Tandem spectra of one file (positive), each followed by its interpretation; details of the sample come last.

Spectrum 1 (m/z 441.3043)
100.110 9
114.066 16 C4H8N3O+
115.090 10
116.071 14 C5H10NO2+
120.038 9
120.084 36
136.075 15 C8H10NO+
162.088 7
169.105 26
169.134 100 C9H17N2O+
171.083 8
181.106 10 C7H17O5+
183.081 12 C13H11O+
183.107 19 C4H15N4O4+
183.150 78 C10H19N2O+
184.142 7 C9H18N3O+
185.161 38
197.125 69 C5H17N4O4+
211.139 38 C6H19N4O4+
212.147 12
213.154 17
215.145 9
224.142 8 C16H18N+
227.072 8
229.151 45
230.156 14
235.111 13 C17H15O+
245.071 7
245.184 13 C12H25N2O3+
251.105 9
310.210 9 C16H28N3O3+
320.133 7
325.114 14
326.125 13
337.209 8 C18H29N2O4+
378.176 7
Assignment: Tentative composition C22H41N4O5+. (p = 0.85). Observed at 201 s.
Candidates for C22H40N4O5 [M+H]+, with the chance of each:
  4% CCC(C)C(N)C(=O)N1CCCC1C(=O)NC(C(=O)NC(C(=O)O)C(C)CC)C(C)C (in silico)
  3% CCC(C)C(NC(=O)C(NC(=O)C1CCCN1C(=O)C(N)C(C)C)C(C)CC)C(=O)O (in silico)
  3% CCC(C)C(NC(=O)C1CCCN1C(=O)C(N)C(C)C)C(=O)NC(CC(C)C)C(=O)O (in silico)
  90% not listed

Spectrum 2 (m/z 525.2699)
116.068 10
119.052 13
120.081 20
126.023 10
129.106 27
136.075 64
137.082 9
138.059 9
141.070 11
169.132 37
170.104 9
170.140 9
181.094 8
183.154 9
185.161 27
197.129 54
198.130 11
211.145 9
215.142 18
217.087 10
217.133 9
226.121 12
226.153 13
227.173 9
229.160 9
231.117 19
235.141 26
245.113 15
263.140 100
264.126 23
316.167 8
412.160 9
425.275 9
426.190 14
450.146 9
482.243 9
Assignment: Possibly a dimer of the ion at 263.140. Small ions: 141.070 C11H9+, 116.068 C5H10NO2+. Observed at 202 s.

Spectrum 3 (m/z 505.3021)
110.076 4
116.067 6
120.081 9 C8H10N+
129.099 7
136.075 61 C8H10NO+
137.082 7 C6H9N4+
155.079 7
166.083 6
183.151 9
213.089 7 C14H13O2+
215.133 6
217.134 5 C13H17N2O+
227.103 4 C10H15N2O4+
229.154 100 C11H21N2O3+
230.109 14
230.154 10 C15H20NO+
231.112 4
233.136 7
249.156 23 C9H21N4O4+
261.122 4 C14H17N2O3+
Assignment: Tentatively CCC(C)C(NC(=O)C1CCCN1C(=O)C(NC(=O)C(N)Cc1ccc(O)cc1)C(C)CC)C(=O)O or a related isomer (C26H40N4O6, [M+H]+). (p = 0.52). Observed at 204 s.
Candidates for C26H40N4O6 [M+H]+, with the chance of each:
  38% CCC(C)C(NC(=O)C1CCCN1C(=O)C(NC(=O)C(N)Cc1ccc(O)cc1)C(C)CC)C(=O)O
  3% CCC(C)C(NC(=O)C1CCCN1C(=O)C(CC(C)C)NC(=O)C(N)Cc1ccc(O)cc1)C(=O)O (in silico)
  3% CCC(C)C(NC(=O)C(N)Cc1ccc(O)cc1)C(=O)N1CCCC1C(=O)NC(CC(C)C)C(=O)O (in silico)
  56% not listed

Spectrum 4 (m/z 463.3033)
105.068 7 C8H9+
107.087 10
119.087 10
121.103 10
126.025 11
131.084 12 C10H11+
133.098 8
135.111 11
145.099 25 C11H13+
147.117 17 C11H15+
149.133 8 C11H17+
157.100 10 C12H13+
159.115 31 C12H15+
161.131 15 C12H17+
162.132 7
173.110 11
173.132 11 C13H17+
175.145 12
183.108 7
185.129 23
187.141 11
197.132 11 C15H17+
199.148 32 C15H19+
208.063 8
209.130 9 C16H17+
211.147 7 C16H19+
213.165 19 C16H21+
225.167 9
227.175 10
253.207 10
254.199 8
255.210 100 C19H27+
256.212 16
265.185 8
273.220 15 C19H29O+
283.203 11 C20H27O+
Assignment: Tentative composition C27H43O6+. A better scan would help confirm this. (p = 0.85). Observed at 235 s.

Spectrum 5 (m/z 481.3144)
107.087 8
126.025 6
131.086 7 C10H11+
133.101 7 C10H13+
143.082 6
145.104 11
147.115 13 C11H15+
149.098 6
149.133 8 C11H17+
159.114 15
161.133 11 C12H17+
173.099 9
173.134 19
175.147 6 C13H19+
185.129 6
187.147 12 C14H19+
195.108 7
199.147 14 C15H19+
201.128 6 C14H17O+
209.138 10 C9H21O5+
211.150 8
213.168 14
215.181 7
223.147 8 C17H19+
225.160 6
227.181 6
253.193 12 C19H25+
255.210 100 C19H27+
256.216 14
265.191 6
271.203 11 C19H27O+
273.220 10 C19H29O+
283.208 11
301.218 9
391.265 10
409.266 14
Assignment: Tentative composition C27H45O7+. This ion alone may not settle the call. (p = 0.62). Observed at 235 s.

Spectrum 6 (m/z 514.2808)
126.022 16 C2H8NO3S+
157.099 5 C12H13+
159.116 6 C12H15+
183.116 7 C14H15+
185.134 9 C11H21S+
197.132 7 C15H17+
199.148 17 C15H19+
208.063 14 C7H14NO4S+
209.131 12 C16H17+
211.147 8 C16H19+
223.147 7 C17H19+
225.131 5
225.165 9
227.142 35 C16H19O+
228.147 6
235.147 9 C18H19+
241.158 7 C17H21O+
253.158 22 C18H21O+
261.161 5 C20H21+
279.174 5
317.226 30
318.229 9
335.236 100
336.237 22
337.245 8
352.156 5 C18H26NO4S+
353.246 37
354.250 10
371.252 5
378.171 6
460.253 30 C26H38NO4S+ (loss of 3 H2O)
461.255 8
462.256 6
478.259 22 C26H40NO5S+ (loss of 2 H2O)
479.260 7
496.274 8 C26H42NO6S+ (loss of H2O)
Assignment: [M+H]+ of C26H43NO7S, probably 7-oxo-taurodeoxycholate, CC(CCC(=O)NCCS(=O)(=O)O)C1CCC2C3C(=O)CC4CC(O)CCC4(C)C3CC(O)C12C. Class: Steroids and steroid derivatives. (p = 0.70). Observed at 241 s.
Candidates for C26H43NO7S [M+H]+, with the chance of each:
  70% 7-oxo-taurodeoxycholate, CC(CCC(=O)NCCS(=O)(=O)O)C1CCC2C3C(=O)CC4CC(O)CCC4(C)C3CC(O)C12C
  30% not listed

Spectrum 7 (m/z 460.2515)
126.022 19 C2H8NO3S+
142.076 8
157.102 100 C12H13+
158.104 14
159.114 6
171.118 7 C10H19S+
183.118 5 C14H15+
197.135 8 C12H21S+
209.130 8 C16H17+
335.239 4 C21H35OS+
Assignment: Tentative composition C26H38NO4S+. May be an in-source fragment. (p = 0.79). Observed at 246 s.

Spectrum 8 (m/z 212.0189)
124.019 5
135.015 19
136.018 8
154.077 4
165.976 13 C7H4NS2+ (loss of C2H6O)
167.994 100 C7H6NS2+ (loss of C2H4O)
168.997 11
169.985 8
185.073 17
186.081 6
194.011 27
195.021 5
212.021 6 C9H10NOS2+ precursor
Assignment: [M+H]+ of C9H9NOS2, probably 2-(1,3-benzothiazol-2-ylsulfanyl)ethanol, OCCSc1nc2ccccc2s1. Class: Benzothiazoles. A better scan would help confirm this. (p = 0.74). Observed at 247 s.
Candidates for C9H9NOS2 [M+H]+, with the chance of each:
  74% 2-(1,3-benzothiazol-2-ylsulfanyl)ethanol, OCCSc1nc2ccccc2s1
  26% not listed

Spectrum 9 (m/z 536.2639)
126.022 22 C2H8NO3S+
145.102 5 C11H13+
148.004 55 C2H7NNaO3S+
159.114 7
185.134 5 C11H21S+
199.147 9
208.064 18 C7H14NO4S+
209.133 12
211.149 5
213.165 12 C13H25S+
225.163 5
227.142 22
227.180 8
228.146 5
241.194 7 C18H25+
319.242 18
320.244 11 C16H34NO5+
337.250 65
338.254 28
339.258 5
377.242 5
395.254 18
411.250 7
413.264 22
462.266 100
463.269 57
464.265 20
465.262 4
480.275 7
481.278 6
484.247 26
485.250 6
500.216 13
502.256 16
518.222 7
520.275 9
Assignment: Tentatively CC(CCC(=O)NCCS(=O)(=O)O)C1CCC2C3C(O)CC4CC(O)CCC4(C)C3CC(=O)C12C or a related isomer (C26H43NO7S, [M+Na]+). (p = 0.57). Observed at 252 s.

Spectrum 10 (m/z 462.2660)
107.085 27 C8H11+
126.023 100 C2H8NO3S+
127.025 18
133.103 33 C7H17S+
143.086 28 C11H11+
145.096 23
147.117 33 C11H15+
157.100 21 C12H13+
159.118 30 C9H19S+
169.102 21 C13H13+
171.118 29 C10H19S+
175.150 18 C10H23S+
185.097 21 C13H13O+
185.134 41 C11H21S+
187.139 26
199.145 43
201.154 28
201.162 32 C15H21+
203.141 20 C14H19O+
208.063 57 C7H14NO4S+
209.133 43
211.149 37
213.165 57
215.176 39 C16H23+
225.163 25 C17H21+
227.139 88
227.182 28 C14H27S+
229.149 20
241.204 20
243.170 19
295.233 24
319.234 33
337.251 61 C24H33O+
338.259 19
339.270 35
462.263 68 C26H40NO4S+ precursor
Assignment: Tentative composition C26H40NO4S+. (p = 0.64). Observed at 258 s.

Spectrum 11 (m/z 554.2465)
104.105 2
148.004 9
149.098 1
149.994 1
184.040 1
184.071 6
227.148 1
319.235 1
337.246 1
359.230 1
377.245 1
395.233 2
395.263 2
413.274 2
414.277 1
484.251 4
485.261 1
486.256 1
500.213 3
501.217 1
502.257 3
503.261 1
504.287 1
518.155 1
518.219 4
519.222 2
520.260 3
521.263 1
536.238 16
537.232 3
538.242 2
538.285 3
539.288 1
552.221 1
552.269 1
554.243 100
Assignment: Mass differences fit H2O to 536.238, H2S to 520.260, 3 H2O to 500.213. Observed at 260 s.

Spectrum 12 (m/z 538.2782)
148.004 100
150.002 14 C3H4NO6+
166.018 5 C4H8NO4S+
169.131 5
211.148 6
309.248 4
337.250 8
338.257 4
359.238 14
374.185 4
377.245 5
395.249 28
396.263 8
413.265 30
414.267 7
464.264 4
466.247 5
484.127 5
484.251 42
485.239 16
502.255 17
503.257 6
518.219 7
520.274 18
521.268 10
522.247 6 C25H41NNaO7S+ (loss of CH4)
536.238 53
538.272 10 C26H45NNaO7S+ precursor
Assignment: Likely Taurocholic acid, CC(CCC(=O)NCCS(=O)(=O)O)C1CCC2C3C(O)CC4CC(O)CCC4(C)C3CC(O)C12C or a close isomer (C26H45NO7S, [M+Na]+). (p = 0.84). Observed at 265 s.
Candidates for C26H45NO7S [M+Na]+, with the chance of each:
  8% CC(CCC(=O)NCCS(=O)(=O)O)C1CCC2C3(O)CCC4CC(O)CCC4(C)C3CC(O)C12C
  7% Taurocholic acid, CC(CCC(=O)NCCS(=O)(=O)O)C1CCC2C3C(O)CC4CC(O)CCC4(C)C3CC(O)C12C
  4% CC(CC(=O)NCCS(=O)(=O)O)CC1CCC2C3C(O)CC4CC(O)CCC4(C)C3CC(O)C12C
  81% not listed

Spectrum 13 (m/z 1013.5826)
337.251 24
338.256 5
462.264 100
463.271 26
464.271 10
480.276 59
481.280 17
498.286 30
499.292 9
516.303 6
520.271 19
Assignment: Tentative composition C52H89N2O13S2+. This ion alone may not settle the call. (p = 0.68). Observed at 265 s.

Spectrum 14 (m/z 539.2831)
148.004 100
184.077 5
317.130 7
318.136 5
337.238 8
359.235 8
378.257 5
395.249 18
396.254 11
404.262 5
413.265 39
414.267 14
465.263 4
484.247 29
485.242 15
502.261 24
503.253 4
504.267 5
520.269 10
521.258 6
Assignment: Likely Taurocholic acid, CC(CCC(=O)NCCS(=O)(=O)O)C1CCC2C3C(O)CC4CC(O)CCC4(C)C3CC(O)C12C or a close isomer (C26H45NO7S, [M+Na]+). Class: Steroids and steroid derivatives. The selected precursor is its M+1 isotope peak. (p = 0.82). Observed at 268 s.

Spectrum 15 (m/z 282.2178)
96.080 7 C6H10N+
98.098 6
107.078 7
109.099 7
114.068 12
135.112 6 C5H15N2O2+
140.141 8
155.082 6 C7H11N2O2+
179.152 24 C11H19N2+
185.079 6
186.082 5
187.137 8
189.164 6 C14H21+ (loss of CH7N3O2)
190.964 7
191.012 7
205.047 6
222.191 8
231.094 7
243.245 5
250.191 100 C14H24N3O+ (loss of CH4O)
251.137 8
251.197 19
Assignment: Likely formula C15H27N3O2 ([M+H]+, ion C15H28N3O2+). (p = 0.77). Observed at 271 s.

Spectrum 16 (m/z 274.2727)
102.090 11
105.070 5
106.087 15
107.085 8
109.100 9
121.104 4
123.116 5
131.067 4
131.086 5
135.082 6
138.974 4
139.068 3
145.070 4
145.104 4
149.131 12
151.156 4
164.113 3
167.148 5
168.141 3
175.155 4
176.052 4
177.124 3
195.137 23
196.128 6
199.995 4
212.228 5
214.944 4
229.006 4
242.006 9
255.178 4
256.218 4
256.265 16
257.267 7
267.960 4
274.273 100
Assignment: Tentative composition C16H36NO2+. Observed at 288 s.

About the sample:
Source given for the study: animalia
Instrument: maXis
Preparation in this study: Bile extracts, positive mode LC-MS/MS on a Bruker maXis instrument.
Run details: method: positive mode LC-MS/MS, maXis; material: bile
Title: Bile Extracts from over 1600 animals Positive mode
Tags: Bile Acids, Animals, Bile Salts
